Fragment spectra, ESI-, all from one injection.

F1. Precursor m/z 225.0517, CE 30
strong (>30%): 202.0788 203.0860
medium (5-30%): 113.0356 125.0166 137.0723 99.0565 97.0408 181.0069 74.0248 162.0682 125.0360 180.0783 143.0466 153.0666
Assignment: Tentative composition C9H9N2O5-. A better scan would help confirm this. Much of the strong signal is not assigned to this ion. The spectrum may be mixed. tR 193 s.

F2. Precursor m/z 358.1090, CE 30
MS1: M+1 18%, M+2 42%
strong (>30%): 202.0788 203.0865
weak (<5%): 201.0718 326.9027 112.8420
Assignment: Formula candidates: C22H16NO4- 0.48; C19H17FNO5- 0.27. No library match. tR 193 s.

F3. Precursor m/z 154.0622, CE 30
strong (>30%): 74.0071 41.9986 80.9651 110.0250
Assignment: Tentative composition C6H8N3O2-. Much of the strong signal is not assigned to this ion. The spectrum may be mixed. tR 189 s.

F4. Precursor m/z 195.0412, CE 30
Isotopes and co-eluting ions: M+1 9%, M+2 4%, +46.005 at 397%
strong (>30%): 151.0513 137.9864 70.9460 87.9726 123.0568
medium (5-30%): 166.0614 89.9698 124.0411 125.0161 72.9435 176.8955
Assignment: Composition C8H7N2O4-; not identified further. Much of the strong signal is not assigned to this ion. tR 192 s.

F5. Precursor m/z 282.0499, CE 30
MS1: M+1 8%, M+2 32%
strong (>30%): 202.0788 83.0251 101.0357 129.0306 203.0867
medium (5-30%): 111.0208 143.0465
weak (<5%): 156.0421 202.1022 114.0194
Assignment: Small ions: 143.0465 C5H7N2O3-, 101.0357 C3H5N2O2-, 83.0251 C3H3N2O-. No confident formula. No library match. tR 188 s.

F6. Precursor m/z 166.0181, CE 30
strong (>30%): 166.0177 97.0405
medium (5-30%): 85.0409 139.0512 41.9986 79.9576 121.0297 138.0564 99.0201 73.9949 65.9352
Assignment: Tentative composition C4H8NO4S-. The spectrum may be mixed. tR 193 s.

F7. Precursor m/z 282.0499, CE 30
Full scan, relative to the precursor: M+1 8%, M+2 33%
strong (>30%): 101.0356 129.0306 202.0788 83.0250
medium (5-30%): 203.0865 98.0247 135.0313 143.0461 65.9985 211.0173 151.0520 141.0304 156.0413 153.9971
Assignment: Small ions: 143.0461 C5H7N2O3-, 141.0304 C5H5N2O3-, 135.0313 C5H3N4O-, 101.0356 C3H5N2O2-, 98.0247 C4H4NO2-, 83.0250 C3H3N2O-. No confident formula. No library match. tR 194 s.

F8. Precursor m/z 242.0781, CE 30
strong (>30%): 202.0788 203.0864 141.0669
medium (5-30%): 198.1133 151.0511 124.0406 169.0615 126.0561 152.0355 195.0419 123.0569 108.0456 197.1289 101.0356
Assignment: Tentative composition C9H12N3O5-. Much of the strong signal is not assigned to this ion. The spectrum may be mixed. tR 188 s.

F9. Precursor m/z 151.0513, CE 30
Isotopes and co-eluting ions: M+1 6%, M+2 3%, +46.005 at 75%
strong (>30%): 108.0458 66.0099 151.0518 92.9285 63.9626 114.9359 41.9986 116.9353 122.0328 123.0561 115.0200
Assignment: Ion C7H7N2O2-, likely [M-H]- of C7H8N2O2; structure open. tR 189 s.

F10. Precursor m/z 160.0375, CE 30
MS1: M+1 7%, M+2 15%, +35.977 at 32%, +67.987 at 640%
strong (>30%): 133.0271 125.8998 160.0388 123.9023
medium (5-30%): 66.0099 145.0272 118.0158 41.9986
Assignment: Ion C5H2N7-, likely [M-H]- of C5H3N7; structure open. A better scan would help confirm this. tR 190 s.
Chance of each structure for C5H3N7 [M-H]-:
  N#CNc1nc(N)nc(C#N)n1 (in silico): 0.11
  [4-(cyanoamino)-1,3,5-triazin-2-yl]cyanamide, N#CNc1ncnc(NC#N)n1: 0.06
  N#Cc1nnc2ncnn2c1N: 0.04
  N#Cc1nc(-n2cnnc2)n[nH]1 (in silico): 0.03
  something else: 0.76

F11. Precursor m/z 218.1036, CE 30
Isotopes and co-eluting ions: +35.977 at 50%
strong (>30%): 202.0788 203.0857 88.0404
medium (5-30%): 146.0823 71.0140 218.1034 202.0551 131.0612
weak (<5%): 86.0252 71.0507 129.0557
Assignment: Composition C9H16NO5-; not identified further. Much of the strong signal is not assigned to this ion. tR 192 s.

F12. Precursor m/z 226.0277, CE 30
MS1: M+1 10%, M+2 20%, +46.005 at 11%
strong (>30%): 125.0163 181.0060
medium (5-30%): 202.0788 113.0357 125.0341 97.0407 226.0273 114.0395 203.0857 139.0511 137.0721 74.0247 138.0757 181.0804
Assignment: Tentative composition C10H9ClNO3-. This spectrum alone may not be enough to confirm it. tR 191 s.
Annotated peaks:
  226.0273 = precursor
  181.0060 = C9H6ClO2- loss of CH3NO
  125.0163 = C7H6Cl-
  74.0247 = C2H4NO2-

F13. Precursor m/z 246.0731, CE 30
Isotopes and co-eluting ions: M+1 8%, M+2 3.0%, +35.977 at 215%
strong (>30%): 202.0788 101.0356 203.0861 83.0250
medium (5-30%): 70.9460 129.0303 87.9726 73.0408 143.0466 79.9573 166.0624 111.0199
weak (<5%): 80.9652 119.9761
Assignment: Small ions: 143.0466 C5H7N2O3-, 111.0199 C4H3N2O2-, 101.0356 C3H5N2O2-, 83.0250 C3H3N2O-, 73.0408 C2H5N2O-. No confident formula. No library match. tR 189 s.

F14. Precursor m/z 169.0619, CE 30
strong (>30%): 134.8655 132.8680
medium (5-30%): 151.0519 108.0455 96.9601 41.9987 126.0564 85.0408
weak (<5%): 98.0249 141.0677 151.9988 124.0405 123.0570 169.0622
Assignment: Tentative composition C7H9N2O3-. Much of the strong signal is not assigned to this ion. The spectrum may be mixed. tR 193 s.

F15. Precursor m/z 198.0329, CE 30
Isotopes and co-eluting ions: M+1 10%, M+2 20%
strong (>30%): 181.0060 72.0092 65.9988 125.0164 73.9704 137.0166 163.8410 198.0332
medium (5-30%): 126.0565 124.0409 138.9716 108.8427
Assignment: [M-H]- of C9H10ClNO2, probably Fenclonine, NC(Cc1ccc(Cl)cc1)C(=O)O. tR 191 s.
Annotated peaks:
  198.0332 = precursor
  181.0060 = C9H6ClO2- loss of NH3
  137.0166 = C8H6Cl- loss of CH3NO2
  126.0565 = C6H8NO2- loss of C3HCl
  125.0164 = C7H6Cl- from *Cc1ccc(Cl)cc1
  124.0409 = C6H6NO2- loss of C3H3Cl
  72.0092 = C2H2NO2-
  65.9988 = C3NO-
Chance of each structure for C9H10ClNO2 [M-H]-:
  Fenclonine, NC(Cc1ccc(Cl)cc1)C(=O)O: 0.78
  3-chloro-phenylalanine, NC(Cc1cccc(Cl)c1)C(=O)O: 0.10
  2-Chloro-phenylalanine, NC(Cc1ccccc1Cl)C(=O)O: 0.10
  something else: 0.02

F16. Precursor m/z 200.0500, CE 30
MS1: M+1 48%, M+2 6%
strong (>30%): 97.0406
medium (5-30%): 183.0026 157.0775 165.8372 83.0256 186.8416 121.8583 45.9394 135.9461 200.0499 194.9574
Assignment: Small ions: 97.0406 C4H5N2O-. No confident formula. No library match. tR 190 s.

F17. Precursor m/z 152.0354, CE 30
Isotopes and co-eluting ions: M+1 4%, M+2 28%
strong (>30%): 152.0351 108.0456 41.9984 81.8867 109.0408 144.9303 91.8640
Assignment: Ion C7H6NO3-, likely [M-H]- of C7H7NO3; structure open. tR 193 s.

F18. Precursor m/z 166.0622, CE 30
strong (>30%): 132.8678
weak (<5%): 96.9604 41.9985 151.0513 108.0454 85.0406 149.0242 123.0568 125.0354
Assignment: Tentative composition C7H8N3O2-. A better scan would help confirm this. Much of the strong signal is not assigned to this ion. The spectrum may be mixed. tR 194 s.

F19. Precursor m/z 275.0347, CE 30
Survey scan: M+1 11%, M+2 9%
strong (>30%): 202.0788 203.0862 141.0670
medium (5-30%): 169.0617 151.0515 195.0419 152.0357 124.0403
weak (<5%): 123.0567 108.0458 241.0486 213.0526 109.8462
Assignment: Small ions: 169.0617 C7H9N2O3-, 141.0670 C6H9N2O2-, 124.0403 C6H6NO2-. No confident formula. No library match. tR 192 s.

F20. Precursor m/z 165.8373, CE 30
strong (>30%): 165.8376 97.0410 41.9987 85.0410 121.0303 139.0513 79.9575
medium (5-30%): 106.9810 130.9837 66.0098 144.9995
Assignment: No confident formula. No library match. The spectrum may be mixed. tR 194 s.

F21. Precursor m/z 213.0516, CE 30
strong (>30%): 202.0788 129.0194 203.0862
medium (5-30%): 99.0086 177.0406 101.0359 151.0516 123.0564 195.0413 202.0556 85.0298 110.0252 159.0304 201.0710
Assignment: Tentative composition C8H9N2O5-. Much of the strong signal is not assigned to this ion. The spectrum may be mixed. tR 194 s.

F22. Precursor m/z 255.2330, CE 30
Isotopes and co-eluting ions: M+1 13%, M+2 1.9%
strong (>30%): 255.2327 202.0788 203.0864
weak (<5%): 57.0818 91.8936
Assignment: Ion C16H31O2-, likely [M-H]- of C16H32O2; structure open. Much of the strong signal is not assigned to this ion. tR 191 s.

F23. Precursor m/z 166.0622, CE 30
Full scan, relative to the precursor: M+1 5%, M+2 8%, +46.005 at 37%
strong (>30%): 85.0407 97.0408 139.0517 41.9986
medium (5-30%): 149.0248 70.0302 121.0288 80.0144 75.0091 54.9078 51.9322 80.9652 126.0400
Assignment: Ion C7H8N3O2-, likely [M-H]- of C7H9N3O2; structure open. tR 189 s.
Annotated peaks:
  139.0517 = C6H7N2O2- loss of HCN
  97.0408 = C4H5N2O- loss of C3H3NO
  85.0407 = C3H5N2O- loss of C4H3NO
  80.0144 = C4H2NO- loss of C3H6N2O
  70.0302 = C3H4NO- loss of C4H4N2O
  41.9986 = CNO-

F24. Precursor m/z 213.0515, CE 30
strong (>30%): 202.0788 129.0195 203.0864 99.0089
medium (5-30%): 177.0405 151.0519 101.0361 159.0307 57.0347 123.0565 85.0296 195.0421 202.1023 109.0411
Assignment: Tentative composition C8H9N2O5-. Much of the strong signal is not assigned to this ion. The spectrum may be mixed. tR 189 s.

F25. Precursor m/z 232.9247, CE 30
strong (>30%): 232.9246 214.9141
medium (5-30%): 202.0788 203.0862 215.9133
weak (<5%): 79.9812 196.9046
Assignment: Likely inorganic or metal-containing ion. tR 193 s.

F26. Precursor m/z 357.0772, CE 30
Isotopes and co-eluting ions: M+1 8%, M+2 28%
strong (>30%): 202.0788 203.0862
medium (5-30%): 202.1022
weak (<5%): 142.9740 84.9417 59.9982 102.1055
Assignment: Formula candidates: C22H13O5- 0.74. Top candidate: [M-H]- of C22H14O5. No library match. tR 191 s.

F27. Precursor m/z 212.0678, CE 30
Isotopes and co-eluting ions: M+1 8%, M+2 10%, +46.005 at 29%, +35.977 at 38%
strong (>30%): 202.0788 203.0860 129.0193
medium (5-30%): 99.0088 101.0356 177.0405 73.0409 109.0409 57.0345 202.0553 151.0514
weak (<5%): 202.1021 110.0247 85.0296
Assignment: Tentative composition C8H10N3O4-. Much of the strong signal is not assigned to this ion. tR 190 s.

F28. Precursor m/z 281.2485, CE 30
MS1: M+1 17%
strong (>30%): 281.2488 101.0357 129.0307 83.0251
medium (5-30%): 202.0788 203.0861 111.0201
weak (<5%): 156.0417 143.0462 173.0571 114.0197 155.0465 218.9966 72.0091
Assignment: Tentative composition C18H33O2-. A better scan would help confirm this. Much of the strong signal is not assigned to this ion. tR 190 s.

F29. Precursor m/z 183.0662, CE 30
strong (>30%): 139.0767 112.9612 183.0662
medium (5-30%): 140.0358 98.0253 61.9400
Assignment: Ion C9H11O4-, likely [M-H]- of C9H12O4; structure open. The spectrum may be mixed. tR 193 s.

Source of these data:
Acquired on: Thermo Orbitrap Exploris 120
Run type: pooled QC
Run details: material: Tumor cells; chromatography: HILIC; ACQUITY UPLC BEH Amide (150 x 2.1 mm, 1.7 μm)
Dataset: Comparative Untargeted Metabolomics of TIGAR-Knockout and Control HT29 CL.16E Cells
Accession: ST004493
